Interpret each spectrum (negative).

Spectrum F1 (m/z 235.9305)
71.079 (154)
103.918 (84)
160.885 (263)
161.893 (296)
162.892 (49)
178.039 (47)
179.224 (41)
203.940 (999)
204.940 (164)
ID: Reads as inorganic or metal-containing ion. RT 37.0 min. CE 21.5.

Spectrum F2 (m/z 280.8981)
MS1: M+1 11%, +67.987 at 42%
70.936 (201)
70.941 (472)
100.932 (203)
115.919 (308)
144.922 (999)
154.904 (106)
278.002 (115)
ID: Reads as inorganic or metal-containing ion. RT 37.0 min. CE 21.5.

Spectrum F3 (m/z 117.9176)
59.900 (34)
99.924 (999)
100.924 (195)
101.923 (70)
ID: Reads as inorganic or metal-containing ion. This scan alone may not settle the call. The spectrum may be mixed. RT 37.0 min. CE 21.5.

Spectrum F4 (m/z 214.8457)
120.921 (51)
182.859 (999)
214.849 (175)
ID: Reads as inorganic or metal-containing ion. The spectrum may be mixed. RT 37.0 min. CE 21.5.

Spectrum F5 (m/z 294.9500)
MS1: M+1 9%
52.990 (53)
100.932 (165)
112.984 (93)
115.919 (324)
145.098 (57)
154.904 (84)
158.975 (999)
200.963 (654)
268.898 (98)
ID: Reads as inorganic or metal-containing ion. RT 37.0 min. CE 21.5.

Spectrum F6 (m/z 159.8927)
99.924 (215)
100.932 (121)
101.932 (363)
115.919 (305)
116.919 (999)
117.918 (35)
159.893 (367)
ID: Reads as inorganic or metal-containing ion. The spectrum may be mixed. RT 37.0 min. CE 21.5.

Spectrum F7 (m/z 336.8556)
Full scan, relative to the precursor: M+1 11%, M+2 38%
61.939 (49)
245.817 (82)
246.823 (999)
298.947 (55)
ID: Reads as inorganic or metal-containing ion. RT 37.0 min. CE 21.5.

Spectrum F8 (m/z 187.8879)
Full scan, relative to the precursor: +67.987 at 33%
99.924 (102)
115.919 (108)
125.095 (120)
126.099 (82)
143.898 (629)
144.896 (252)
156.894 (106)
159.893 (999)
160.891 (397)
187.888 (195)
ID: Reads as inorganic or metal-containing ion. RT 36.9 min. CE 21.5.

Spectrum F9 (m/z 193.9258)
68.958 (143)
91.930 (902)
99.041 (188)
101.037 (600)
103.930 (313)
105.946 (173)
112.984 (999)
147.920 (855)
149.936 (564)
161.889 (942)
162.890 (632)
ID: Reads as inorganic or metal-containing ion. The spectrum may be mixed. RT 36.9 min. CE 21.5.

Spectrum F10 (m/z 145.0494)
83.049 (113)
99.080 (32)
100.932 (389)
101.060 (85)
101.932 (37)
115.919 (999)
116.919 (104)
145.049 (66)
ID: Reads as inorganic or metal-containing ion. The spectrum may be mixed. RT 37.0 min. CE 21.5.

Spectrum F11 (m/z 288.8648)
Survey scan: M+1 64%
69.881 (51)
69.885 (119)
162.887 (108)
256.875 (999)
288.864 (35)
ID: Reads as inorganic or metal-containing ion. This scan alone may not settle the call. RT 36.9 min. CE 21.5.

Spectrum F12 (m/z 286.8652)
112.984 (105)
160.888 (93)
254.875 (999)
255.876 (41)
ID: Reads as inorganic or metal-containing ion. This scan alone may not settle the call. RT 37.0 min. CE 21.5.

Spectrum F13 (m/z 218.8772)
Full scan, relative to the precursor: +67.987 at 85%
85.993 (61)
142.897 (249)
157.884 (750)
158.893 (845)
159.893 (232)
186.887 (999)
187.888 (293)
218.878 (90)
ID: Reads as inorganic or metal-containing ion. RT 37.0 min. CE 21.5.

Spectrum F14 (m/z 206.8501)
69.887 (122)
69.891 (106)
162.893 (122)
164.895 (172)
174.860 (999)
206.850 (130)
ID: Reads as inorganic or metal-containing ion. RT 37.0 min. CE 21.5.

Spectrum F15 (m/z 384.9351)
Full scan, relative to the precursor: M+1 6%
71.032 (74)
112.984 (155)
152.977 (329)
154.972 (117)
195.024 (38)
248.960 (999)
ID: Reads as inorganic or metal-containing ion. RT 37.0 min. CE 21.5.

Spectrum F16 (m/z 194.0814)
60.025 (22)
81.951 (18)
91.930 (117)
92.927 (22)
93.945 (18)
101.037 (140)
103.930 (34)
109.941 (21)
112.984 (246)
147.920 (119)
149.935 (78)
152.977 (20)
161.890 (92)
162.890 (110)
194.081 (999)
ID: Reads as inorganic or metal-containing ion. This scan alone may not settle the call. RT 37.0 min. CE 21.5.

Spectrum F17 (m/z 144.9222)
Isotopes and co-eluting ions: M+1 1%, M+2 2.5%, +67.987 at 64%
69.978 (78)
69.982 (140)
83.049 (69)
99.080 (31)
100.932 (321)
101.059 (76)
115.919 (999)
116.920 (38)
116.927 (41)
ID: Reads as inorganic or metal-containing ion. RT 37.0 min. CE 21.5.

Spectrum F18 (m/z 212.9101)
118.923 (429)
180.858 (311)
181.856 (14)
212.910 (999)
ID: Reads as inorganic or metal-containing ion. RT 37.0 min. CE 21.5.

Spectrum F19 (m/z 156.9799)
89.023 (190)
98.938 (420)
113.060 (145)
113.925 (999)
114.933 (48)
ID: Reads as inorganic or metal-containing ion. The spectrum may be mixed. RT 37.0 min. CE 21.5.

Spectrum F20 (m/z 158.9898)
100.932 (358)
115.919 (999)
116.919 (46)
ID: Reads as inorganic or metal-containing ion. The spectrum may be mixed. RT 37.0 min. CE 21.5.

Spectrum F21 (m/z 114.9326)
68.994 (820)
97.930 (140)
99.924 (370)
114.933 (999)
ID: Reads as inorganic or metal-containing ion. This scan alone may not settle the call. The spectrum may be mixed. RT 37.0 min. CE 21.5.

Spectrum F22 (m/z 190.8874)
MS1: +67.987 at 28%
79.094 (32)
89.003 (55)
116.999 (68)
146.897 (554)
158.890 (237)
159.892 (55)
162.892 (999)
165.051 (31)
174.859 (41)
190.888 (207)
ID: Reads as inorganic or metal-containing ion. RT 37.0 min. CE 21.5.

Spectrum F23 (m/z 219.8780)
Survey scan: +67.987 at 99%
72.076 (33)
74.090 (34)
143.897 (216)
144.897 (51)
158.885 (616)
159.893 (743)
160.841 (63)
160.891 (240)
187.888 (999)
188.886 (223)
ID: Reads as inorganic or metal-containing ion. RT 37.0 min. CE 21.5.

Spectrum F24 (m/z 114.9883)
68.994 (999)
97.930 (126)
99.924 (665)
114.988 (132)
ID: Reads as inorganic or metal-containing ion. This scan alone may not settle the call. The spectrum may be mixed. RT 36.9 min. CE 21.5.

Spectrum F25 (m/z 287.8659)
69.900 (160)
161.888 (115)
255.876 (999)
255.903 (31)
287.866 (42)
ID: Reads as inorganic or metal-containing ion. This scan alone may not settle the call. RT 36.9 min. CE 21.5.

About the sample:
Species: Solanum lycopersicum
MS platform: Thermo Q Exactive Plus Orbitrap
Run details: strain: Moneymaker; material: roots; method: C30 reversed phase, negative mode; treatment: hypoxia (48 h waterlogging); extract: isopropanol/chloroform/methanol lipid extraction; chromatography: Reversed phase; Thermo Accucore C30 (150 x 2.1mm,2.6um)
Study: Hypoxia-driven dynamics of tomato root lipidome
